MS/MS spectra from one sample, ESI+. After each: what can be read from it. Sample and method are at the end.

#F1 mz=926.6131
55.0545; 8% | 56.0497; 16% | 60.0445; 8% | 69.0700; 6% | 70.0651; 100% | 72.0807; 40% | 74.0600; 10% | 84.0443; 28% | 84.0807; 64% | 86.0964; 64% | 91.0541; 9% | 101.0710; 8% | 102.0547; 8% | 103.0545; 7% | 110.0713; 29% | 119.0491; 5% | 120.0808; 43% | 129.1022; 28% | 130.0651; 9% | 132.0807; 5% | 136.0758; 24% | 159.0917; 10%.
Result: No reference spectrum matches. No formula scored well. Small ions: 159.0917 C10H11N2+, 132.0807 C9H10N+, 130.0651 C9H8N+, 110.0713 C5H8N3+, 103.0545 C8H7+, 102.0547 C4H8NO2+, 101.0710 C4H9N2O+, 91.0541 C7H7+, 86.0964 C5H12N+, 84.0807 C5H10N+, 84.0443 C4H6NO+, 74.0600 C3H8NO+, 72.0807 C4H10N+, 70.0651 C4H8N+, 69.0700 C5H9+, 60.0445 C2H6NO+, 56.0497 C3H6N+, 55.0545 C4H7+. RT = 5.2 min

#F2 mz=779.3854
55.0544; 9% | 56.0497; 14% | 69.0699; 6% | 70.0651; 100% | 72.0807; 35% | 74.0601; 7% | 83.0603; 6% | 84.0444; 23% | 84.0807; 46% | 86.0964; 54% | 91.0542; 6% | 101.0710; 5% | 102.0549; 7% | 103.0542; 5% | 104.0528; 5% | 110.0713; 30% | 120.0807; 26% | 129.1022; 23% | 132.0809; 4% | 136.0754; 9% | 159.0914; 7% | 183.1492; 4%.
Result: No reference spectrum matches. No formula scored well. Small ions: 159.0914 C10H11N2+, 110.0713 C5H8N3+, 102.0549 C4H8NO2+, 101.0710 C4H9N2O+, 91.0542 C7H7+, 86.0964 C5H12N+, 84.0807 C5H10N+, 84.0444 C4H6NO+, 83.0603 C4H7N2+, 74.0601 C3H8NO+, 72.0807 C4H10N+, 70.0651 C4H8N+, 69.0699 C5H9+, 56.0497 C3H6N+, 55.0544 C4H7+. RT = 5.2 min

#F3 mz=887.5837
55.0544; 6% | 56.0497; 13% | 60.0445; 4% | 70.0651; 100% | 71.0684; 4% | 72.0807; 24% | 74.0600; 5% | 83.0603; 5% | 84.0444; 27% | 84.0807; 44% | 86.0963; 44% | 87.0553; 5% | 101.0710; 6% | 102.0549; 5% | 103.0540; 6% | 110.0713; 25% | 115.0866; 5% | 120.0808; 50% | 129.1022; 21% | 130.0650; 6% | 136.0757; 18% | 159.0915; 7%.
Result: A weak lead: CAR 16:2;O3, C23H41NO7, [2M+H]+. Another ion of the same compound would help confirm this. (p = 0.70). RT = 5.2 min.
Peak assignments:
- 55.0544 C4H7+
- 56.0497 C3H6N+
- 60.0445 C2H6NO+
- 70.0651 C4H8N+
- 72.0807 C4H10N+
- 74.0600 C3H8NO+
- 83.0603 C4H7N2+
- 84.0444 C4H6NO+
- 84.0807 C5H10N+
- 86.0963 C5H12N+
- 87.0553 C3H7N2O+
- 101.0710 C4H9N2O+
- 102.0549 C4H8NO2+
- 103.0540 C8H7+
- 115.0866 C5H11N2O+
- 130.0650 C9H8N+
- 159.0915 C10H11N2+

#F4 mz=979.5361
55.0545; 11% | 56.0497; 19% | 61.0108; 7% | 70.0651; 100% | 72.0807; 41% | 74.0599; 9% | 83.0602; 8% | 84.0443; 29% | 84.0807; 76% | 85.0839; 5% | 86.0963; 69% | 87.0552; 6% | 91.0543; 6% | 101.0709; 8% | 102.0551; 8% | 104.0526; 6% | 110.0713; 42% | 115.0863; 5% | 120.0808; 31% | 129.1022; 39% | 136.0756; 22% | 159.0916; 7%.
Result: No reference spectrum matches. No formula scored well. Small ions: 159.0916 C10H11N2+, 115.0863 C5H11N2O+, 110.0713 C5H8N3+, 102.0551 C4H8NO2+, 101.0709 C4H9N2O+, 91.0543 C7H7+, 87.0552 C3H7N2O+, 86.0963 C5H12N+, 84.0807 C5H10N+, 84.0443 C4H6NO+, 83.0602 C4H7N2+, 74.0599 C3H8NO+, 72.0807 C4H10N+, 70.0651 C4H8N+, 56.0497 C3H6N+, 55.0545 C4H7+. RT = 5.2 min

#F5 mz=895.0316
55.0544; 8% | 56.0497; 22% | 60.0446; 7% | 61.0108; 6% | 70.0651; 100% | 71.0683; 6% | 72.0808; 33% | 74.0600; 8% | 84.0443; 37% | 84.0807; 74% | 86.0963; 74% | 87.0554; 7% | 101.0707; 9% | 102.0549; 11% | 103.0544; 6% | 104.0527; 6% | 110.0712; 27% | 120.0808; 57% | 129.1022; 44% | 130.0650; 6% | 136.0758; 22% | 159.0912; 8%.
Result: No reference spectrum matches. No formula scored well. Small ions: 159.0912 C10H11N2+, 130.0650 C9H8N+, 110.0712 C5H8N3+, 103.0544 C8H7+, 102.0549 C4H8NO2+, 101.0707 C4H9N2O+, 87.0554 C3H7N2O+, 86.0963 C5H12N+, 84.0807 C5H10N+, 84.0443 C4H6NO+, 74.0600 C3H8NO+, 72.0808 C4H10N+, 70.0651 C4H8N+, 60.0446 C2H6NO+, 56.0497 C3H6N+, 55.0544 C4H7+. RT = 5.2 min

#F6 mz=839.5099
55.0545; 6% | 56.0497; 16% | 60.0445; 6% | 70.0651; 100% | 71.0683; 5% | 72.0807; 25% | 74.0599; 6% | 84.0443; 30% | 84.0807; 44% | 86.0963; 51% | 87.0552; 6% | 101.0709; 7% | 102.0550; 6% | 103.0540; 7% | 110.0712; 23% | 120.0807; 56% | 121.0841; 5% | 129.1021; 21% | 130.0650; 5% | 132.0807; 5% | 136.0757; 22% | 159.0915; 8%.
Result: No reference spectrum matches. No formula scored well. Small ions: 159.0915 C10H11N2+, 130.0650 C9H8N+, 110.0712 C5H8N3+, 103.0540 C8H7+, 102.0550 C4H8NO2+, 101.0709 C4H9N2O+, 87.0552 C3H7N2O+, 86.0963 C5H12N+, 84.0807 C5H10N+, 84.0443 C4H6NO+, 74.0599 C3H8NO+, 72.0807 C4H10N+, 70.0651 C4H8N+, 60.0445 C2H6NO+, 56.0497 C3H6N+, 55.0545 C4H7+. RT = 5.2 min

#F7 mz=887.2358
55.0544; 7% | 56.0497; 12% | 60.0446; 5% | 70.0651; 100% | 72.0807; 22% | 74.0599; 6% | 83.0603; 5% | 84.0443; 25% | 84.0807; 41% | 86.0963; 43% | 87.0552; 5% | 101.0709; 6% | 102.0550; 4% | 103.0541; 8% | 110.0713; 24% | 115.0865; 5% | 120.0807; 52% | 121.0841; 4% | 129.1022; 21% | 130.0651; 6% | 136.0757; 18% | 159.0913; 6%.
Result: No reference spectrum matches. No formula scored well. Small ions: 159.0913 C10H11N2+, 130.0651 C9H8N+, 110.0713 C5H8N3+, 103.0541 C8H7+, 101.0709 C4H9N2O+, 86.0963 C5H12N+, 84.0807 C5H10N+, 84.0443 C4H6NO+, 83.0603 C4H7N2+, 74.0599 C3H8NO+, 72.0807 C4H10N+, 70.0651 C4H8N+, 56.0497 C3H6N+, 55.0544 C4H7+. RT = 5.2 min

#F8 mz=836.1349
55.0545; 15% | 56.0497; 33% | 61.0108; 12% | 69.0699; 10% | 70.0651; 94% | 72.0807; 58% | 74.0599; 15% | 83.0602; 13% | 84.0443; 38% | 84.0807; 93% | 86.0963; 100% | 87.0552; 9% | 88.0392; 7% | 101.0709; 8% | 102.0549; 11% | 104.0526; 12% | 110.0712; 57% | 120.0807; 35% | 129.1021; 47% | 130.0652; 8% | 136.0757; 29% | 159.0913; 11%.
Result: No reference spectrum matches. No formula scored well. Small ions: 159.0913 C10H11N2+, 130.0652 C9H8N+, 110.0712 C5H8N3+, 102.0549 C4H8NO2+, 101.0709 C4H9N2O+, 88.0392 C3H6NO2+, 87.0552 C3H7N2O+, 86.0963 C5H12N+, 84.0807 C5H10N+, 84.0443 C4H6NO+, 83.0602 C4H7N2+, 74.0599 C3H8NO+, 72.0807 C4H10N+, 70.0651 C4H8N+, 69.0699 C5H9+, 56.0497 C3H6N+, 55.0545 C4H7+. RT = 5.2 min

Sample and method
Organism: Mus musculus
Mass spectrometer: Q Exactive
Material: liver
Extract: 70% methanol
Title: BAAT knockout mouse metabolome
Tags: Mouse, bile acid, BAAT
